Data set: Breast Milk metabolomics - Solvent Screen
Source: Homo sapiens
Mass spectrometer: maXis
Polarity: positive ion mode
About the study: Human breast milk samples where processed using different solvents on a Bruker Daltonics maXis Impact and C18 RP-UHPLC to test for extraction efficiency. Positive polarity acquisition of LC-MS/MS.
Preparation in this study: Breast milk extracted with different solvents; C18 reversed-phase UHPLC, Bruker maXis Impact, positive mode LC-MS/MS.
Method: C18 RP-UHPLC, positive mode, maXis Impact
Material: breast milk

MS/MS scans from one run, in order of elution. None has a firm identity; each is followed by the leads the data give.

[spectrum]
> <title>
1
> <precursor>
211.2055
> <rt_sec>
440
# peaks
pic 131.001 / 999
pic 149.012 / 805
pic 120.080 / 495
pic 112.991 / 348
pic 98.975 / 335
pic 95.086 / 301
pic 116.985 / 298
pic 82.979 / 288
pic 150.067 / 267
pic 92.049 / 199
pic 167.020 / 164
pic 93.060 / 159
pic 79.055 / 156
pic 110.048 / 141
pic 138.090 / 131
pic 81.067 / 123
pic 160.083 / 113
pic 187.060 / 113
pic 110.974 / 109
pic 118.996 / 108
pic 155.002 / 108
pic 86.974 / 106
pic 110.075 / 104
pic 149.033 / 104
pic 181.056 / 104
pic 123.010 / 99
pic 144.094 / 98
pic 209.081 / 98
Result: By mass alone: 95.086 C7H11+.

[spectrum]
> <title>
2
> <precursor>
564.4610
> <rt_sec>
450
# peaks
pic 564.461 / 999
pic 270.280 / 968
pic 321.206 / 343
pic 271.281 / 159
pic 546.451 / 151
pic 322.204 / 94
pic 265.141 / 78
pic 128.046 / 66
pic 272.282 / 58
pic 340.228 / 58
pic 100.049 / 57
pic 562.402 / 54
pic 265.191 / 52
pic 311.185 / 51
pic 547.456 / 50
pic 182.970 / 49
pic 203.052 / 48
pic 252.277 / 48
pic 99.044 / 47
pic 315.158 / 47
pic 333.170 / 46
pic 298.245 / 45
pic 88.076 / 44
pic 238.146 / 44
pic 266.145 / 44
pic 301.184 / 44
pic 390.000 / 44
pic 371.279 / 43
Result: Mass differences fit H2O to 546.451. By mass alone: 100.049 C3H6N3O+.

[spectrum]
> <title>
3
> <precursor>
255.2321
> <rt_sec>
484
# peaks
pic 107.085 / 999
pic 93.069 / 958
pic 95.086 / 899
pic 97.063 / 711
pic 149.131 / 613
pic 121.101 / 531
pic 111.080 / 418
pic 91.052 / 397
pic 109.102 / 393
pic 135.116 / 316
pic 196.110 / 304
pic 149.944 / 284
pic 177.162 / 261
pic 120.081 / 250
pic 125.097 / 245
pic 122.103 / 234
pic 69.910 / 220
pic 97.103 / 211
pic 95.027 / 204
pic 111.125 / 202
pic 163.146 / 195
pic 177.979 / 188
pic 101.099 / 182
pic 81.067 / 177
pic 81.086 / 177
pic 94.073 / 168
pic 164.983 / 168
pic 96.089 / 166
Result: Candidate ion formulas, none certain: C16H31O2+ (58% of fragment height). If C16H31O2+: main product ions: 135.116 C10H15+, 125.097 C8H13O+, 121.101 C9H13+, 111.080 C7H11O+, 109.102 C8H13+, 107.085 C8H11+, 97.103 C7H13+, 97.063 C6H9O+, 95.086 C7H11+, 93.069 C7H9+.

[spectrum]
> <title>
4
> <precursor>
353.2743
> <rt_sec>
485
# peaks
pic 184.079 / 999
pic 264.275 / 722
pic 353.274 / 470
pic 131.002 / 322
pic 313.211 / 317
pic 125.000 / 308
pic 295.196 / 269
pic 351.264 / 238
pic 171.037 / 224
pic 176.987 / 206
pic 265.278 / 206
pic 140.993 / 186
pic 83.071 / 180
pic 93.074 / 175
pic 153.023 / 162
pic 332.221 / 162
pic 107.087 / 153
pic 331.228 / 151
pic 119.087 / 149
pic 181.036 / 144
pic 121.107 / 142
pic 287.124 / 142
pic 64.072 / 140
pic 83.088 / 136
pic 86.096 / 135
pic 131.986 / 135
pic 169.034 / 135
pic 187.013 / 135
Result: By mass alone: 107.087 C8H11+, 86.096 C5H12N+.

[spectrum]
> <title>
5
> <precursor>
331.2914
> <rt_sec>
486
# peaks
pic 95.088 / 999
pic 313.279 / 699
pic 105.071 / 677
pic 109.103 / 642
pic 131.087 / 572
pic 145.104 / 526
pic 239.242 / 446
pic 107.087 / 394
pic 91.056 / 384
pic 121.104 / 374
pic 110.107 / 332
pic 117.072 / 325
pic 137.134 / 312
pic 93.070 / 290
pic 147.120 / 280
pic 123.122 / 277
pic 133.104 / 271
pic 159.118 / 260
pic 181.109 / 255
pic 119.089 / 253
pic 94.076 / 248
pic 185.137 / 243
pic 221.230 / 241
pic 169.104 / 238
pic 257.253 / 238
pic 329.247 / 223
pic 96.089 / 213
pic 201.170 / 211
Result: Mass differences fit H2O to 313.279. By mass alone: 93.070 C7H9+.

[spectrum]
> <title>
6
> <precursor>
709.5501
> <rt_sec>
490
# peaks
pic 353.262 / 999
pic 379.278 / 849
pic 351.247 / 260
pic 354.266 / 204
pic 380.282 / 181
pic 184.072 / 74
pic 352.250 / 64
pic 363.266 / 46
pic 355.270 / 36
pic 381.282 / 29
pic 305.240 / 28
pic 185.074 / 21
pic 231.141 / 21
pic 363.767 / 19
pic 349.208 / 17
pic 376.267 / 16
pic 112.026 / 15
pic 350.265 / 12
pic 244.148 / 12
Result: Candidate ion formulas, none certain: C37H78N2O8P+ (95% of fragment height).

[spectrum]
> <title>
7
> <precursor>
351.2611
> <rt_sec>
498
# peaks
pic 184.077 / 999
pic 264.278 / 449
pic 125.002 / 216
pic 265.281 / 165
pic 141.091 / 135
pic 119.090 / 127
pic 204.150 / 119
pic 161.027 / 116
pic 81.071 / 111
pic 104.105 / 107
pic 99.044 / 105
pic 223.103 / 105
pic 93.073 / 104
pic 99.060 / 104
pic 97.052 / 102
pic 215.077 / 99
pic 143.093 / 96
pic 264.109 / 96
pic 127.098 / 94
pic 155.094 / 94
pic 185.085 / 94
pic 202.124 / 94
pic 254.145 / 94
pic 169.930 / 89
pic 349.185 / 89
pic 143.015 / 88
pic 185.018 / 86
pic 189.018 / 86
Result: By mass alone: 81.071 C6H9+.

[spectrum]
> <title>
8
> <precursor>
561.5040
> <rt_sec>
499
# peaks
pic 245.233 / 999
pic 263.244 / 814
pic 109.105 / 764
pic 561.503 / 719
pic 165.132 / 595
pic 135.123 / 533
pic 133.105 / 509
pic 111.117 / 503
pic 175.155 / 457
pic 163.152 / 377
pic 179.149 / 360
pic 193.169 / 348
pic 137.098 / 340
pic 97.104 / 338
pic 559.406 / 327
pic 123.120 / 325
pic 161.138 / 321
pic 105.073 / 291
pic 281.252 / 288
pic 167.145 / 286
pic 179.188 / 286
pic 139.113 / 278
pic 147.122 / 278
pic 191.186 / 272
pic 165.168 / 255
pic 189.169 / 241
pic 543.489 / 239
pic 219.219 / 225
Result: By mass alone: 139.113 C9H15O+, 137.098 C9H13O+, 111.117 C8H15+.

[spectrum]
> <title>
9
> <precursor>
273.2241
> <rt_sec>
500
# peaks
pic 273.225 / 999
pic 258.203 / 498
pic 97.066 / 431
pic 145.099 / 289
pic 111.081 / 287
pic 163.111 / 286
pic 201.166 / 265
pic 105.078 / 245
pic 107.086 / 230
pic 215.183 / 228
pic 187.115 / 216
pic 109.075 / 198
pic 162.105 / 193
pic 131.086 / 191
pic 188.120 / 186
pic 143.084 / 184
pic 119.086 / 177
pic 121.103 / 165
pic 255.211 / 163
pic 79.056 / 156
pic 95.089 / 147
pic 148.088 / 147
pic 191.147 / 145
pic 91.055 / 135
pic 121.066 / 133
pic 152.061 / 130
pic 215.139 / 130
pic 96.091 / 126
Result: By mass alone: 131.086 C10H11+, 119.086 C9H11+, 107.086 C8H11+, 79.056 C6H7+.

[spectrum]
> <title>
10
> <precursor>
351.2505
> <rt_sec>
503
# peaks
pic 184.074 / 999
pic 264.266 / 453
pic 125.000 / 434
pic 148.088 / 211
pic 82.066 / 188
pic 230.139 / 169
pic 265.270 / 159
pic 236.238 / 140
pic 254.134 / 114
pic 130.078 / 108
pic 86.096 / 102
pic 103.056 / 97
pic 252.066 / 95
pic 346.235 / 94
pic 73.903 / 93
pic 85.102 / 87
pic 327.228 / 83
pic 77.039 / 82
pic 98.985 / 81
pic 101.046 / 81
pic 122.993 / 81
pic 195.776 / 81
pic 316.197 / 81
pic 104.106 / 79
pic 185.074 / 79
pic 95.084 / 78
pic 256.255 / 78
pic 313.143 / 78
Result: By mass alone: 104.106 C5H14NO+, 86.096 C5H12N+, 85.102 C6H13+, 82.066 C5H8N+, 77.039 C6H5+.

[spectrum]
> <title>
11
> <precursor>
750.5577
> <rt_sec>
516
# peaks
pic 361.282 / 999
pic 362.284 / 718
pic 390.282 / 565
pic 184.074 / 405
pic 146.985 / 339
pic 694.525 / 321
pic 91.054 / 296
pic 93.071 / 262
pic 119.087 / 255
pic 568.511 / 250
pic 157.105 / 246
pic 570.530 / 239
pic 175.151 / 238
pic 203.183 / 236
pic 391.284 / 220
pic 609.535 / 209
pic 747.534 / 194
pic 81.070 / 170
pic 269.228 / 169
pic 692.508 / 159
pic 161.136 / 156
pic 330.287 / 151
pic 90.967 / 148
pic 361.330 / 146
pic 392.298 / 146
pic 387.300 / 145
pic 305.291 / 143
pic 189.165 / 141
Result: Mass differences fit C2H8NO4P to 609.535. By mass alone: 93.071 C7H9+, 91.054 C7H7+, 81.070 C6H9+.

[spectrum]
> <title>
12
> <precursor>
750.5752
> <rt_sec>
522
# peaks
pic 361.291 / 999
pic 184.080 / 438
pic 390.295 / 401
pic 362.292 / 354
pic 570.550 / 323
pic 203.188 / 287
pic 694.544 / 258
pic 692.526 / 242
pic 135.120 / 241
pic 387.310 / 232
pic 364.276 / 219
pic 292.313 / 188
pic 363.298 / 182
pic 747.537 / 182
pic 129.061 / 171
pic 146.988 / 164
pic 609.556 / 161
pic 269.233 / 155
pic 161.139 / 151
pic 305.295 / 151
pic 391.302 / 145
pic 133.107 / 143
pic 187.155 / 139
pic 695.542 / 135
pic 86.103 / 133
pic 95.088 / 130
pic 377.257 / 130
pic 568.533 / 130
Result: Mass differences fit C2H8NO4P to 609.556. By mass alone: 161.139 C6H17N4O+.

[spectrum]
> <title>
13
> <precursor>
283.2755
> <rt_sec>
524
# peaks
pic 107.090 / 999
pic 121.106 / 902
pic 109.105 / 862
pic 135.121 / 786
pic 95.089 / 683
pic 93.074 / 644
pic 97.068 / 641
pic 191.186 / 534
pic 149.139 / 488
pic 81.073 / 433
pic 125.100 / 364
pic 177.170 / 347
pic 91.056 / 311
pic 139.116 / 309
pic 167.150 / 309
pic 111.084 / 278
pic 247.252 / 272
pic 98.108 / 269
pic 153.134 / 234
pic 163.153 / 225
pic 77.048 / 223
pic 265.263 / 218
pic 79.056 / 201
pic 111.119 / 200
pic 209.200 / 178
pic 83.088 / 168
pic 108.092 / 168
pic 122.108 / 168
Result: Mass differences fit H2O to 265.263.

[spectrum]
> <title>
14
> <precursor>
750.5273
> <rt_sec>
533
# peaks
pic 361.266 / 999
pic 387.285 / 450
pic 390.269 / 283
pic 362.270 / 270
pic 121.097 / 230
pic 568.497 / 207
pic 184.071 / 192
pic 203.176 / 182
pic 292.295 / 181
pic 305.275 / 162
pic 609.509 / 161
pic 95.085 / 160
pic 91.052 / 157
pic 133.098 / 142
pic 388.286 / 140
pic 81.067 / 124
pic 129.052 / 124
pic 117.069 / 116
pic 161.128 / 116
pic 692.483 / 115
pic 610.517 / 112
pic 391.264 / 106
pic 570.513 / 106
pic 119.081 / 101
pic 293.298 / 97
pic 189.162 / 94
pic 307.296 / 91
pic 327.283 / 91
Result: Mass differences fit C2H8NO4P to 609.509.

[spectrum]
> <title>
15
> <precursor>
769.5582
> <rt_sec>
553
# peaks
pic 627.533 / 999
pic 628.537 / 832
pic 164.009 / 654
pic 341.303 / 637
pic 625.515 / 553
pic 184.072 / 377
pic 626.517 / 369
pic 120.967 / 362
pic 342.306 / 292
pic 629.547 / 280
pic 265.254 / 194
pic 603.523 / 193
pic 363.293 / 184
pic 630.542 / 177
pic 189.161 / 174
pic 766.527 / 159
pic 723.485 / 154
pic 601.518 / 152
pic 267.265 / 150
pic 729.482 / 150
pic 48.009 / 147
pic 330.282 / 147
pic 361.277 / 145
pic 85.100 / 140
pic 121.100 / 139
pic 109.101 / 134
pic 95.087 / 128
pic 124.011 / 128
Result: Mass differences fit C2H8NO4P to 628.537. By mass alone: 85.100 C6H13+.

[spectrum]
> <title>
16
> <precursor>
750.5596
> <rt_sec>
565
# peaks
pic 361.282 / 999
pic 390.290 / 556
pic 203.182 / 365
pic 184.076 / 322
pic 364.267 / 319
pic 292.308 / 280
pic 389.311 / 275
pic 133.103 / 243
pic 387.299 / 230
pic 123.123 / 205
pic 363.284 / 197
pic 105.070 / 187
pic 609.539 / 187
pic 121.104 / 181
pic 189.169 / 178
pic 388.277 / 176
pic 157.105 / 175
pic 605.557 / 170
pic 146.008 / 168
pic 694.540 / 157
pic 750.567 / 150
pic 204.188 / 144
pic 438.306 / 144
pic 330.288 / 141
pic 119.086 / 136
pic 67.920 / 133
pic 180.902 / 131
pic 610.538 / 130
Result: Mass differences fit C2H8NO4P to 609.539. By mass alone: 105.070 C8H9+.

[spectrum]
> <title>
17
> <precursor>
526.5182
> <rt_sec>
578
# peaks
pic 270.278 / 999 "C17H36NO+"
pic 283.262 / 907 "C18H35O2+"
pic 526.519 / 861 "C33H68NO3+ (precursor)"
pic 523.597 / 423
pic 284.265 / 422
pic 271.282 / 218
pic 288.297 / 187
pic 524.600 / 139
pic 255.229 / 137
pic 298.311 / 137 "C19H40NO+"
pic 272.888 / 125
pic 88.080 / 104
pic 524.826 / 100
pic 221.035 / 96
pic 209.038 / 92
pic 268.291 / 92
pic 482.275 / 90
pic 185.893 / 89
pic 254.289 / 87
pic 272.281 / 87
pic 289.348 / 87
pic 109.097 / 86
pic 254.255 / 86
pic 149.057 / 85
pic 270.338 / 83
pic 331.329 / 83
pic 286.256 / 82
pic 344.310 / 82
Result: Tentative composition C33H68NO3+. Confidence 0.55.

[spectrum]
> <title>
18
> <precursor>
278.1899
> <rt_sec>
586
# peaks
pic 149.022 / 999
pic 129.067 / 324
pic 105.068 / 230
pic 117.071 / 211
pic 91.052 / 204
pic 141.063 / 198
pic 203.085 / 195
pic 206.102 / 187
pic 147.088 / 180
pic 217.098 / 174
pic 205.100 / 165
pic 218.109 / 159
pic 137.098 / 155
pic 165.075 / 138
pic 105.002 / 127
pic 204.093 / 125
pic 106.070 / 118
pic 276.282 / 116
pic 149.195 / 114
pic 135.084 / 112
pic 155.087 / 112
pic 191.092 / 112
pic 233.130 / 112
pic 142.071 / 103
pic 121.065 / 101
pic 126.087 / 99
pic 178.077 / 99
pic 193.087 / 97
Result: Tentative composition C20H24N+. Much of the strong signal is not assigned to this ion.

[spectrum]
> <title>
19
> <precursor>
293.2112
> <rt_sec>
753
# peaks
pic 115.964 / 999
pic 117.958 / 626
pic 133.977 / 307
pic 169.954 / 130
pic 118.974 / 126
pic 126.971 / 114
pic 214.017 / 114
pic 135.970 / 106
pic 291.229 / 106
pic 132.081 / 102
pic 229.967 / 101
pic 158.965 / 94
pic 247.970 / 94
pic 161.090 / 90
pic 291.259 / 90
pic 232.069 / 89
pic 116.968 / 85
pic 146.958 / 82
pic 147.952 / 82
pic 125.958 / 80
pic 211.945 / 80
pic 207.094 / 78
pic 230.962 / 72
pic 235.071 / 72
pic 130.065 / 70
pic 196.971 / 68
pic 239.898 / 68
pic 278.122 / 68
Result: Not annotated.

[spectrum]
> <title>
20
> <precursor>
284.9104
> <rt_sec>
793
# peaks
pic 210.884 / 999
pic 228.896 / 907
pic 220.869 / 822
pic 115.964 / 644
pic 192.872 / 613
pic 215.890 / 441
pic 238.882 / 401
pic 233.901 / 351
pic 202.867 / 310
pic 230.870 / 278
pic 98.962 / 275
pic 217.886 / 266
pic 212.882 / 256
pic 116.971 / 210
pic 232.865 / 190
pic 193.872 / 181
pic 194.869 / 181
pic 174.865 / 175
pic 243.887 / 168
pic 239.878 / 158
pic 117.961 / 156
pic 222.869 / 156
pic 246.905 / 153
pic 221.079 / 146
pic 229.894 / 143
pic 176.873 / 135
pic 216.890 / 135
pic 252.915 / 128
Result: Likely inorganic or metal-containing ion. Confidence 0.80.
